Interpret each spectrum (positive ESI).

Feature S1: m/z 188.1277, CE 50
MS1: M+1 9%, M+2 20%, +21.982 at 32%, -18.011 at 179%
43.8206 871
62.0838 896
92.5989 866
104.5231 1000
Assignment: Ion formula C9H18NO3+; adduct and structure open. Another ion of the same compound would help confirm this. Much of the strong signal is not assigned to this ion. Elutes at 1.4 min.

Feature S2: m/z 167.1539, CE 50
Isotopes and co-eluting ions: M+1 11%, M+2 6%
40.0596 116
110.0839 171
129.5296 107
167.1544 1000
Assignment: Ion formula C10H19N2+; adduct and structure open. This scan alone may not settle the call. Elutes at 1.4 min.

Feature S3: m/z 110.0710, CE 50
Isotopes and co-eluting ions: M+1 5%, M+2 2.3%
41.4190 393
61.0894 472
68.6227 461
70.0650 1000 "C4H8N+ (CN2 lost)"
71.0603 472 "C3H7N2+ (C2HN lost)"
Assignment: Ion formula C5H8N3+; adduct and structure open. Elutes at 1.4 min.

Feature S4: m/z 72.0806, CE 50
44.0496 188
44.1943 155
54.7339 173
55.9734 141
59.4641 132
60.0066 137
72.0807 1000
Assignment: Ion formula C4H10N+; adduct and structure open. Possibly formed in the source. The spectrum may be mixed. Elutes at 1.4 min.

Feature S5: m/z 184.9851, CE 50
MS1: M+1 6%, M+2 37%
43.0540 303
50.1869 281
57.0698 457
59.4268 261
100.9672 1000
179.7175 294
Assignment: Reads as inorganic or metal-containing ion. This scan alone may not settle the call. Elutes at 1.5 min.

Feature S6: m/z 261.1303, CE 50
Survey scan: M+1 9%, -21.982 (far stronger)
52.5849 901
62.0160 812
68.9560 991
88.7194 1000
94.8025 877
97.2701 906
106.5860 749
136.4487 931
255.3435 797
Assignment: Ion formula C10H22NaO6+; adduct and structure open. Another ion of the same compound would help confirm this. Much of the strong signal is not assigned to this ion. Elutes at 1.5 min.

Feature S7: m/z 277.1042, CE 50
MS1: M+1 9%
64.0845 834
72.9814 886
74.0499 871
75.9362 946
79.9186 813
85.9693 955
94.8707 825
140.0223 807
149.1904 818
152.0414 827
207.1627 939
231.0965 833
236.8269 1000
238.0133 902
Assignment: Ion formula C10H22KO6+; adduct and structure open. Another ion of the same compound would help confirm this. Much of the strong signal is not assigned to this ion. Elutes at 1.5 min.

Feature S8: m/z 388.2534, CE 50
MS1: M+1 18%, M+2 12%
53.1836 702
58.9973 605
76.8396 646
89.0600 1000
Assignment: Best ion formula, uncertain: C16H38NO9+. This scan alone may not settle the call. Much of the strong signal is not assigned to this ion. Elutes at 1.5 min.

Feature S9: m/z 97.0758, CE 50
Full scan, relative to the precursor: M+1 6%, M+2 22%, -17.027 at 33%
41.9773 75
56.0495 291 "C3H6N+ (C2H3N lost)"
69.0352 76
97.0759 1000 "precursor"
Assignment: Ion formula C5H9N2+; adduct and structure open. This scan alone may not settle the call. Elutes at 1.5 min.

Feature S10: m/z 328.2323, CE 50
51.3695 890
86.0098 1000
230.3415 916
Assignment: Ion formula C14H34NO7+; adduct and structure open. This scan alone may not settle the call. Much of the strong signal is not assigned to this ion. The spectrum may be mixed. Elutes at 1.5 min.

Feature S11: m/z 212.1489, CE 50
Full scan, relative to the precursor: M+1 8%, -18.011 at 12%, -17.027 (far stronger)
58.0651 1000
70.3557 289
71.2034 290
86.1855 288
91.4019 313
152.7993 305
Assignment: Best ion formula, uncertain: C8H22NO5+. This scan alone may not settle the call. Elutes at 1.5 min.

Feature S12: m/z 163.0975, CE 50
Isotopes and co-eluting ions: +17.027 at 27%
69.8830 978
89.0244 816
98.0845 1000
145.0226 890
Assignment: Ion formula C8H11N4+; adduct and structure open. Another ion of the same compound would help confirm this. Much of the strong signal is not assigned to this ion. Elutes at 1.5 min.

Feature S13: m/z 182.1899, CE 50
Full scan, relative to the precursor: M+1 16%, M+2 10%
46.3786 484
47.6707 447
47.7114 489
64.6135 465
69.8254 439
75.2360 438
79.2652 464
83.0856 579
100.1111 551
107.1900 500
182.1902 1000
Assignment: Ion formula C12H24N+; adduct and structure open. Much of the strong signal is not assigned to this ion. Elutes at 1.5 min.

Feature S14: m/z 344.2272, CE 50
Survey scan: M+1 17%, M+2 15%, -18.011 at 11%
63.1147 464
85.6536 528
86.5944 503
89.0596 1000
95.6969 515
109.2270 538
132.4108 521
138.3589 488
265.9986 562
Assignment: Ion formula C14H34NO8+; adduct and structure open. This scan alone may not settle the call. Much of the strong signal is not assigned to this ion. Elutes at 1.5 min.

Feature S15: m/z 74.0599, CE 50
46.0650 1000 "C2H8N+ (CO lost)"
60.0781 60
74.0598 223 "precursor"
Assignment: Tentatively Dimethylformamide, CN(C)C=O (C3H7NO, [M+H]+). This scan alone may not settle the call. The spectrum may be mixed. Elutes at 1.5 min.
Ranked candidates for C3H7NO [M+H]+: Dimethylformamide, CN(C)C=O: 65% | N-Methylacetamide, CNC(C)=O: 3% | other: 32%

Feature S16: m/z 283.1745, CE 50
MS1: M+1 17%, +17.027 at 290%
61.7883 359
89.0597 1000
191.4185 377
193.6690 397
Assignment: Ion formula C12H27O7+; adduct and structure open. Another ion of the same compound would help confirm this. Much of the strong signal is not assigned to this ion. Elutes at 1.5 min.

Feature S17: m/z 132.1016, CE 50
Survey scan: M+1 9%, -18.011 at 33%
41.1831 115
42.6610 95
44.0496 122 "C2H6N+ (C4H8O2 lost)"
69.2059 101
79.5218 95
86.0962 1000 "C5H12N+ (CH2O2 lost)"
Assignment: Ion C6H14NO2+, likely [M+H]+ of C6H13NO2; structure open. Likely class: Carboxylic acids and derivatives. This scan alone may not settle the call. Elutes at 1.5 min.
Ranked candidates for C6H13NO2 [M+H]+: Isoleucine, CCC(C)C(N)C(=O)O: 30% | Leucine, CC(C)CC(N)C(=O)O: 4% | other: 66%

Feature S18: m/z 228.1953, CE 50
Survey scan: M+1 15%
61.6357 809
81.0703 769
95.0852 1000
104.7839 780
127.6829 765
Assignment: Ion formula C13H26NO2+; adduct and structure open. Elutes at 1.5 min.

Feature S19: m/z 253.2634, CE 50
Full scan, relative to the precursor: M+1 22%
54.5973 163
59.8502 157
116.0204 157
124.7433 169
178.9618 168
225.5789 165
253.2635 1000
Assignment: Ion formula C16H33N2+; adduct and structure open. This scan alone may not settle the call. Elutes at 1.5 min.

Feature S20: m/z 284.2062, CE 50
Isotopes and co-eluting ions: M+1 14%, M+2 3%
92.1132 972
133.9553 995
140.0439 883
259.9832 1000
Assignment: Ion formula C12H30NO6+; adduct and structure open. This scan alone may not settle the call. Much of the strong signal is not assigned to this ion. Elutes at 1.5 min.

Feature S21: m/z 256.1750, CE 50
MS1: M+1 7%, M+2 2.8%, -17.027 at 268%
89.0596 1000 "C4H9O2+"
95.9935 631
Assignment: Ion C10H26NO6+, likely [M+NH4]+ of C10H22O6; structure open. Another ion of the same compound would help confirm this. Elutes at 1.5 min.

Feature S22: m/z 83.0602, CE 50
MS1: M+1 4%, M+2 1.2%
42.0338 1000 "C2H4N+ (C2H3N lost)"
43.8336 23
56.0493 41 "C3H6N+ (HCN lost)"
83.0602 172 "precursor"
Assignment: Ion formula C4H7N2+; adduct and structure open. Elutes at 1.5 min.

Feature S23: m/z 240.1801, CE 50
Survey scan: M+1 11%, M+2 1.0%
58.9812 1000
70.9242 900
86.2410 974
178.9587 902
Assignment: Best ion formula, uncertain: C10H26NO5+. This scan alone may not settle the call. Much of the strong signal is not assigned to this ion. Elutes at 1.5 min.

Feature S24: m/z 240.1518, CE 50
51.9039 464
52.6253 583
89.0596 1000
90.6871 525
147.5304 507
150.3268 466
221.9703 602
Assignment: Ion formula C10H23O6+; adduct and structure open. What was isolated is the M+1 isotope of that ion. The spectrum may be mixed. Elutes at 1.5 min.

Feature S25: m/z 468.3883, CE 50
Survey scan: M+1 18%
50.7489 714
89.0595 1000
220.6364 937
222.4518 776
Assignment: Ion formula C24H54NO7+; adduct and structure open. This scan alone may not settle the call. Much of the strong signal is not assigned to this ion. Elutes at 1.5 min.

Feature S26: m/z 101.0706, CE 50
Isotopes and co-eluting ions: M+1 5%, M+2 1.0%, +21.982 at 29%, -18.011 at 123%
46.9291 72
59.0603 1000 "C2H7N2+ (C2H2O lost)"
60.0441 91 "C2H6NO+ (C2H3N lost)"
62.4067 86
Assignment: Ion formula C4H9N2O+; adduct and structure open. Elutes at 1.5 min.

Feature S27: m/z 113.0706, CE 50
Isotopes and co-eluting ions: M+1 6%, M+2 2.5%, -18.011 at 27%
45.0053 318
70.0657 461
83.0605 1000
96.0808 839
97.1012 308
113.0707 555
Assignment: Ion formula C5H9N2O+; adduct and structure open. Elutes at 1.5 min.

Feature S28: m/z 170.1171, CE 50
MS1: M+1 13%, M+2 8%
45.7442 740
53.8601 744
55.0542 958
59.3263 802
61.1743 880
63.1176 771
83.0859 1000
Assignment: Ion formula C9H16NO2+; adduct and structure open. Much of the strong signal is not assigned to this ion. Elutes at 1.5 min.

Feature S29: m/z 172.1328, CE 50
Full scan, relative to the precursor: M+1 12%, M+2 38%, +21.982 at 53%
41.6355 459
67.0543 885 "C5H7+"
87.5227 513
96.7713 452
109.1008 1000 "C8H13+ (CH5NO2 lost)"
133.1854 448
Assignment: Ion formula C9H18NO2+; adduct and structure open. Elutes at 1.5 min.

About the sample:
Acquired on: Thermo Orbitrap Exploris 240
Run type: blank
Project: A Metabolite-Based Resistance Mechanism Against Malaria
